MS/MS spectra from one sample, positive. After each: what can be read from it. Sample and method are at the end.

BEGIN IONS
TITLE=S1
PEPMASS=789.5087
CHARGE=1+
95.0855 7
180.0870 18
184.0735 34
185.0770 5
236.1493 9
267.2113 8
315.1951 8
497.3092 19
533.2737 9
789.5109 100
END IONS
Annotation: By mass alone: 95.0855 C7H11+. tR 556 s.

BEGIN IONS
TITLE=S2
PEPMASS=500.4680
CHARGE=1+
81.0701 9 C6H9+
83.0858 6 C6H11+
95.0856 12 C7H11+
238.2533 24 C16H32N+
244.2274 9 C14H30NO2+
256.2637 24 C16H34NO+
266.2846 12 C18H36N+
284.2950 12 C18H38NO+
464.4471 11 C30H58NO2+
482.4572 100 C30H60NO3+
END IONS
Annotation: A weak lead: Cer 30:0;O3, C30H61NO4, [M+H]+. (p = 0.55). tR 564 s.

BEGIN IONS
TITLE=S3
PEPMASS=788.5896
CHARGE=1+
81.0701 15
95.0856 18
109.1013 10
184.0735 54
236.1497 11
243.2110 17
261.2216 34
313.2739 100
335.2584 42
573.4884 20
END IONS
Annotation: By mass alone: 109.1013 C8H13+, 95.0856 C7H11+, 81.0701 C6H9+. tR 568 s.

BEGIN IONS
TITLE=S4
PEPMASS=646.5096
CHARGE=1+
83.0857 13 C6H11+
95.0857 12 C7H11+
97.1013 12 C7H13+
107.0853 11 C8H11+
124.0064 84 C2H6NO3S+
278.2848 11 C19H36N+
360.2570 67 C19H38NO3S+
378.2676 100 C19H40NO4S+
610.4863 22 C36H68NO4S+
628.4987 43 C36H70NO5S+
END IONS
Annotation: Ion C36H72NO6S+, likely [M+H]+ of C36H71NO6S; structure open. (p = 0.82). tR 569 s.
Possible structures for C36H71NO6S [M+H]+ (probability): CC(C)CCCCCCCCCCCC=CC(O)C(CS(=O)(=O)O)NC(=O)CC(O)CCCCCCCCCCCC(C)C (in silico), p=0.15; CCCCCCCCCCCCCCC=CC(O)C(CS(=O)(=O)O)NC(=O)C(O)CCCCCCCCCCCCCCC, p=0.05; something else, p=0.80

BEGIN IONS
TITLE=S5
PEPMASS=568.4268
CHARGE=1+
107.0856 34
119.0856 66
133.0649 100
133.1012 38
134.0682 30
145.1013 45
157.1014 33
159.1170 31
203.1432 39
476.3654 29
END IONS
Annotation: By mass alone: 159.1170 C12H15+, 157.1014 C12H13+, 145.1013 C11H13+, 133.1012 C10H13+, 119.0856 C9H11+, 107.0856 C8H11+. Candidate ion formulas, none certain: C38H54N3O+ 0.31. tR 572 s.

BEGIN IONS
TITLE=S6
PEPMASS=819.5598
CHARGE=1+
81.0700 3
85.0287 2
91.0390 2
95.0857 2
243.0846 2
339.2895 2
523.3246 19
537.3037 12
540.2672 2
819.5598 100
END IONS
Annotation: By mass alone: 95.0857 C7H11+, 91.0390 C3H7O3+, 85.0287 C4H5O2+, 81.0700 C6H9+. tR 574 s.

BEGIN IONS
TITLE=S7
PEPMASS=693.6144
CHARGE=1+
84.0809 39 C5H10N+
115.0867 7 C5H11N2O+
116.0707 22 C5H10NO2+
129.1022 100 C6H13N2O+
147.1128 9 C6H15N2O2+
375.3372 9 C24H43N2O+
380.3159 9 C23H42NO3+
393.3476 13 C24H45N2O2+
411.3583 23 C24H47N2O3+
693.6140 97 precursor
END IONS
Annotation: Ion C42H81N2O5+, likely [M+H]+ of C42H80N2O5; structure open. Likely class: Carboxylic acids and derivatives. (p = 0.91). tR 575 s.
Possible structures for C42H80N2O5 [M+H]+ (probability): CCCCCCCCC=CCCCCCCCC(=O)OC(CCCCCCCCCC)CCCCCCCC(=O)NC(CCCN)C(=O)O, p=0.14; CCCCCCCCC=CCCCCCCCC(=O)OC(CCCCCCCCCCCCCCCC)CC(=O)NC(CCCN)C(=O)O (in silico), p=0.07; CCCCCCCCCCCCCCCC(CC(=O)NC(CCCN)C(=O)O)OC(=O)CCCCCCCCCC1CC1CCCCCC, p=0.05; something else, p=0.74

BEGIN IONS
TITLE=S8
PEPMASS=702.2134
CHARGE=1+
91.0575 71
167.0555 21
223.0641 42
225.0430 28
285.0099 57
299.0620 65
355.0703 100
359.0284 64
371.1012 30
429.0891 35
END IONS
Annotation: Likely siloxane background ion. (p = 0.95). tR 575 s.

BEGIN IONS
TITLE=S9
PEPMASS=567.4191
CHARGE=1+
95.0856 27 C7H11+
105.0699 27 C8H9+
119.0856 46 C9H11+
133.0648 100 C9H9O+
133.1012 26 C10H13+
145.1012 36 C11H13+
157.1013 35 C12H13+
171.1169 26 C13H15+
197.1325 25 C15H17+
203.1432 44 C14H19O+
END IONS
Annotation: Tentatively 4'-hydroxyechinenone, CC(C=CC=C(C)C=CC1=C(C)C(=O)CCC1(C)C)=CC=CC=C(C)C=CC=C(C)C=CC1=C(C)C(O)CCC1(C)C or a related isomer (C40H54O2, [M+H]+). Likely class: Prenol lipids. (p = 0.51). tR 578 s.
Possible structures for C40H54O2 [M+H]+ (probability): 3'-Hydroxyechinenone, CC(C=CC=C(C)C=CC1=C(C)CC(O)CC1(C)C)=CC=CC=C(C)C=CC=C(C)C=CC1=C(C)C(=O)CCC1(C)C, p=0.17; 4'-hydroxyechinenone, CC(C=CC=C(C)C=CC1=C(C)C(=O)CCC1(C)C)=CC=CC=C(C)C=CC=C(C)C=CC1=C(C)C(O)CCC1(C)C, p=0.10; CC(C=CC=C(C)C=CC1=C(C)C(=O)CCC1(C)C)=CC=CC=C(C)C=CC=C(C)C=CC1=C(C)CCC(O)C1(C)C, p=0.04; something else, p=0.69

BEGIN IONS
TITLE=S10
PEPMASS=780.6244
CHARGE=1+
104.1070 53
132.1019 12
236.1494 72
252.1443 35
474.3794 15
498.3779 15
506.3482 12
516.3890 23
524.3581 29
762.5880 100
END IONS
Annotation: By mass alone: 132.1019 C6H14NO2+, 104.1070 C5H14NO+. tR 578 s.

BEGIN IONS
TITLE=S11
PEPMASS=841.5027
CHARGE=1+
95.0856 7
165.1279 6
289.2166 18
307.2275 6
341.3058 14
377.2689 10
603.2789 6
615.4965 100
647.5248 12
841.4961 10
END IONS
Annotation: By mass alone: 165.1279 C11H17O+, 95.0856 C7H11+. tR 581 s.

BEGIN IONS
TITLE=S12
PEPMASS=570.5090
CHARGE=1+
84.0445 9 C4H6NO+
110.0601 11 C6H8NO+
132.0658 8 C5H10NO3+
256.2633 8 C16H34NO+
278.2482 26 C18H32NO+
296.2587 100 C18H34NO2+
314.2688 16 C18H36NO3+
324.2903 12 C20H38NO2+
534.4883 39 C34H64NO3+
552.4988 40 C34H66NO4+
END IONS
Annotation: A weak lead: Cer 34:1;O4, C34H67NO5, [M+H]+. (p = 0.81). tR 581 s.

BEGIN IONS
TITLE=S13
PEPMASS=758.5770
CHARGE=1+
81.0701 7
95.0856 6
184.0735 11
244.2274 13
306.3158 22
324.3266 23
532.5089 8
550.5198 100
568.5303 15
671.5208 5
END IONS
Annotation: Candidate ion formulas, none certain: C42H80NO10+ 0.55. If right, neutral C42H79NO10, [M+H]+. Under C42H80NO10+: peaks explained: 568.5303 C35H70NO4+, 550.5198 C35H68NO3+, 532.5089 C35H66NO2+, 324.3266 C21H42NO+, 306.3158 C21H40N+, 244.2274 C14H30NO2+, 95.0856 C7H11+, 81.0701 C6H9+. tR 585 s.

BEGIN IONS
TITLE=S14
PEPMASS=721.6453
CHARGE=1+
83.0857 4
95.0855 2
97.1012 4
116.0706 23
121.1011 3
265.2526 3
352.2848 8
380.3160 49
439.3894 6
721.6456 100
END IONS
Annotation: Candidate ion formulas, none certain: C44H85N2O5+ 0.58. Under C44H85N2O5+: peaks explained: 439.3894 C26H51N2O3+, 380.3160 C23H42NO3+, 352.2848 C21H38NO3+, 265.2526 C18H33O+, 121.1011 C9H13+, 116.0706 C5H10NO2+, 97.1012 C7H13+, 95.0855 C7H11+, 83.0857 C6H11+. tR 590 s.

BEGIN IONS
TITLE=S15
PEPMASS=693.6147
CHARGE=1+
84.0810 38 C5H10N+
116.0707 22 C5H10NO2+
129.1024 100 C6H13N2O+
147.1129 11 C6H15N2O2+
375.3379 9 C24H43N2O+
380.3170 9 C23H42NO3+
393.3482 14 C24H45N2O2+
411.3586 24 C24H47N2O3+
606.5155 14
693.6140 96 precursor
END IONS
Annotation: Ion C42H81N2O5+, likely [M+H]+ of C42H80N2O5; structure open. Likely class: Carboxylic acids and derivatives. (p = 0.90). tR 599 s.
Possible structures for C42H80N2O5 [M+H]+ (probability): CCCCCCCCC=CCCCCCCCC(=O)OC(CCCCCCCCCC)CCCCCCCC(=O)NC(CCCN)C(=O)O, p=0.14; CCCCCCCCC=CCCCCCCCC(=O)OC(CCCCCCCCCCCCCCCC)CC(=O)NC(CCCN)C(=O)O (in silico), p=0.07; CCCCCCCCCCCCCCCC(CC(=O)NC(CCCN)C(=O)O)OC(=O)CCCCCCCCCC1CC1CCCCCC, p=0.05; something else, p=0.74

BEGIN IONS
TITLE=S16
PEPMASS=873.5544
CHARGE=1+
461.1952 6
462.2035 4 C26H28N3O5+
507.2423 4
535.2346 100 C32H31N4O4+
567.2595 4 C33H35N4O5+
594.2484 17 C34H34N4O6+•
595.2560 78 C34H35N4O6+
873.5542 43 precursor
END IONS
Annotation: Ion C54H73N4O6+, likely [M+H]+ of C54H72N4O6; structure open. Likely class: Tetrapyrroles and derivatives. (p = 0.83). tR 602 s.
Possible structures for C54H72N4O6 [M+H]+ (probability): CCC1=C(C)c2cc3[nH]c(cc4nc(c5c6[nH]c(cc1n2)c(C)c6C(=O)C5C(=O)OC)C(CCC(=O)OCC=C(C)CCCC(C)CCCC(C)CCCC(C)C)C4C)c(C)c3C=O, p=0.30; C=CC1=C(C)C2=NC1=CC1=NC(=CC3=C(C)C4=C(O)C(O)(C(=O)OC)C(=C5NC(=C2)CC5CCC(=O)OCC=C(C)CCCC(C)CCCC(C)CCCC(C)C)C4=N3)C(CC)=C1C, p=0.05; something else, p=0.65

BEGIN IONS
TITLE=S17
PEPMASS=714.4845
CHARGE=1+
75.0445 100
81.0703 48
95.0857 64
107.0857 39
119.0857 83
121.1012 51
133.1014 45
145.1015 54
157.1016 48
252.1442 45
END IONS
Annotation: By mass alone: 157.1016 C12H13+, 145.1015 C11H13+, 133.1014 C10H13+, 121.1012 C9H13+, 119.0857 C9H11+, 107.0857 C8H11+, 95.0857 C7H11+, 81.0703 C6H9+, 75.0445 C3H7O2+. tR 603 s.

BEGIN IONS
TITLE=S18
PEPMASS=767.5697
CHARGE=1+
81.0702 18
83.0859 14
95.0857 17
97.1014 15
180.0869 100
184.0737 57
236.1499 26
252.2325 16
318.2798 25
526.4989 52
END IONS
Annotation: By mass alone: 97.1014 C7H13+, 95.0857 C7H11+, 83.0859 C6H11+, 81.0702 C6H9+. tR 604 s.

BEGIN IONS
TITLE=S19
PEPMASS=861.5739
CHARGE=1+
86.0966 14 C5H12N+
120.0809 100 C8H10N+
188.1436 63 C13H18N+
234.1490 9 C14H20NO2+
319.2021 30 C18H27N2O3+
340.3218 11 C21H42NO2+
387.2648 13 C23H35N2O3+
415.2599 12 C24H35N2O4+
487.3901 17 C30H51N2O3+
833.5797 33 C49H77N4O7+
END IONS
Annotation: Ion C50H77N4O8+, likely [M+H]+ of C50H76N4O8; structure open. Likely class: Peptidomimetics. (p = 0.82). tR 607 s.

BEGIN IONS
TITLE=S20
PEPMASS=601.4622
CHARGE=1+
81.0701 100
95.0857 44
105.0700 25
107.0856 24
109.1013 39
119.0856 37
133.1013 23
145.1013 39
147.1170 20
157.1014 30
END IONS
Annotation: Candidate ion formulas, none certain: C41H61O3+ 0.78. If right, neutral C41H60O3, [M+H]+. Under C41H61O3+: fragment formulas: 157.1014 C12H13+, 147.1170 C11H15+, 145.1013 C11H13+, 133.1013 C10H13+, 119.0856 C9H11+, 109.1013 C8H13+, 107.0856 C8H11+, 105.0700 C8H9+, 95.0857 C7H11+, 81.0701 C6H9+. tR 609 s.

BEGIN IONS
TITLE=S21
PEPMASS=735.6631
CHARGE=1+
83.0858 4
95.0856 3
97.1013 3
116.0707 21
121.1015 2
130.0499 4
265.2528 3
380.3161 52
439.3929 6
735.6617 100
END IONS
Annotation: By mass alone: 130.0499 C5H8NO3+, 116.0707 C5H10NO2+, 97.1013 C7H13+, 95.0856 C7H11+, 83.0858 C6H11+. Candidate ion formulas, none certain: C45H87N2O5+ 0.34. tR 612 s.

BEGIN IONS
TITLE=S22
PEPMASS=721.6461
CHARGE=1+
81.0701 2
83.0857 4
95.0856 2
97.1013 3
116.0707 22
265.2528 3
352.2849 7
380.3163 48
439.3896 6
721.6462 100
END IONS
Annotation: Candidate ion formulas, none certain: C44H85N2O5+ 0.65. Under C44H85N2O5+: main product ions: 439.3896 C26H51N2O3+, 380.3163 C23H42NO3+, 352.2849 C21H38NO3+, 265.2528 C18H33O+, 116.0707 C5H10NO2+, 97.1013 C7H13+, 95.0856 C7H11+, 83.0857 C6H11+, 81.0701 C6H9+. tR 614 s.

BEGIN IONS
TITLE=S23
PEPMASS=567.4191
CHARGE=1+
81.0701 57 C6H9+
95.0857 21 C7H11+
105.0700 21 C8H9+
109.1014 21 C8H13+
119.0856 27 C9H11+
133.0649 100 C9H9O+
145.1012 24 C11H13+
157.1014 27 C12H13+
197.1325 20 C15H17+
203.1433 49 C14H19O+
END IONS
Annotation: Tentatively 4'-hydroxyechinenone, CC(C=CC=C(C)C=CC1=C(C)C(=O)CCC1(C)C)=CC=CC=C(C)C=CC=C(C)C=CC1=C(C)C(O)CCC1(C)C or a related isomer (C40H54O2, [M+H]+). Likely class: Prenol lipids. (p = 0.51). tR 616 s.
Possible structures for C40H54O2 [M+H]+ (probability): 3'-Hydroxyechinenone, CC(C=CC=C(C)C=CC1=C(C)CC(O)CC1(C)C)=CC=CC=C(C)C=CC=C(C)C=CC1=C(C)C(=O)CCC1(C)C, p=0.17; 4'-hydroxyechinenone, CC(C=CC=C(C)C=CC1=C(C)C(=O)CCC1(C)C)=CC=CC=C(C)C=CC=C(C)C=CC1=C(C)C(O)CCC1(C)C, p=0.10; CC(C=CC=C(C)C=CC1=C(C)C(=O)CCC1(C)C)=CC=CC=C(C)C=CC=C(C)C=CC1=C(C)CCC(O)C1(C)C, p=0.04; something else, p=0.69

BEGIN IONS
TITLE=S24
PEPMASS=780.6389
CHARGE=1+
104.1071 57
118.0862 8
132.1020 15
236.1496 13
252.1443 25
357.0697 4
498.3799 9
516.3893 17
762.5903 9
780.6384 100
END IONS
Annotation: By mass alone: 132.1020 C6H14NO2+, 118.0862 C5H12NO2+, 104.1071 C5H14NO+. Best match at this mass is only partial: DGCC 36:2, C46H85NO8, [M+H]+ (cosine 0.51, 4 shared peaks). tR 616 s.

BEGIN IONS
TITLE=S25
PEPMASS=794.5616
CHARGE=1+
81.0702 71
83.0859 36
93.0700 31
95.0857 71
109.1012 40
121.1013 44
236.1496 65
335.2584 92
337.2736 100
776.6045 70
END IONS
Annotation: By mass alone: 121.1013 C9H13+, 109.1012 C8H13+, 95.0857 C7H11+, 93.0700 C7H9+, 83.0859 C6H11+, 81.0702 C6H9+. tR 617 s.

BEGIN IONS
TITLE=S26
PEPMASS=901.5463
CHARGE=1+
471.2182 4
499.2130 13
501.2272 4
517.2238 15
529.2230 11
545.2186 74 C33H29N4O4+
573.2147 13 C34H29N4O5+
605.2398 100 C35H33N4O6+
622.2429 4
623.2498 37 C35H35N4O7+
END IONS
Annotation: Ion C55H73N4O7+, likely [M+H]+ of C55H72N4O7; structure open. (p = 0.86). tR 621 s.
Possible structures for C55H72N4O7 [M+H]+ (probability): C=Cc1c(C)c2cc3nc(c4c5[nH]c(cc6nc(cc1[nH]2)C(C=O)=C6CC)c(C)c5C(=O)C4(O)C(=O)OC)C(CCC(=O)OCC=C(C)CCCC(C)CCCC(C)CCCC(C)C)C3C, p=0.30; C=Cc1c(C)c2cc3nc(c4c5[nH]c(cc6nc(cc1[nH]2)C(C=O)=C6CC)c(C)c5C(=O)C4C(=O)OC)C(CCC(=O)OCC=C(C)CCCC(C)CCCC(C)CCCC(C)C)C3(C)O (in silico), p=0.03; something else, p=0.67

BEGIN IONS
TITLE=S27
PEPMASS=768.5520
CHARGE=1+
81.0701 15 C6H9+
95.0856 19 C7H11+
161.1326 14 C12H17+
241.1956 16 C18H25+
259.2061 16 C18H27O+
311.2578 13 C19H35O3+
313.2739 100 C19H37O3+
333.2419 19 C21H33O3+
681.5433 54
694.5764 20
END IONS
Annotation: A weak lead: PA 40:5, C43H75O8P, [M+NH4]+. (p = 0.58). tR 622 s.

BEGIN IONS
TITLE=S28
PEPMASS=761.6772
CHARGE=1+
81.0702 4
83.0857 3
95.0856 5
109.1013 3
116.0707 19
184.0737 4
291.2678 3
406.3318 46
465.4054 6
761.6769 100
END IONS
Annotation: By mass alone: 116.0707 C5H10NO2+, 109.1013 C8H13+, 95.0856 C7H11+, 83.0857 C6H11+, 81.0702 C6H9+. tR 623 s.

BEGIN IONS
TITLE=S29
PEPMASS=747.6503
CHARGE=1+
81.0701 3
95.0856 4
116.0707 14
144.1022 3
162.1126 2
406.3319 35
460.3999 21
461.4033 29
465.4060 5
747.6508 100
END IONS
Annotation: By mass alone: 162.1126 C7H16NO3+, 144.1022 C7H14NO2+, 116.0707 C5H10NO2+, 95.0856 C7H11+, 81.0701 C6H9+. tR 625 s.

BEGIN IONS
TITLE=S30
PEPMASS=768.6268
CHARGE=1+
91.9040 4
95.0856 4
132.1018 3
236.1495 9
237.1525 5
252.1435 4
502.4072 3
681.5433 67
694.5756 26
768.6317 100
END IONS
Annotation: By mass alone: 132.1018 C6H14NO2+, 95.0856 C7H11+. tR 630 s.

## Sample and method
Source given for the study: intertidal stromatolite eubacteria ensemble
Acquired on: Q Exactive
Preparation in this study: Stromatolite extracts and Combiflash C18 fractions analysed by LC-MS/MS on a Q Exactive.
Setting: intertidal pool
Flag: 7
Material: stromatolite
Title: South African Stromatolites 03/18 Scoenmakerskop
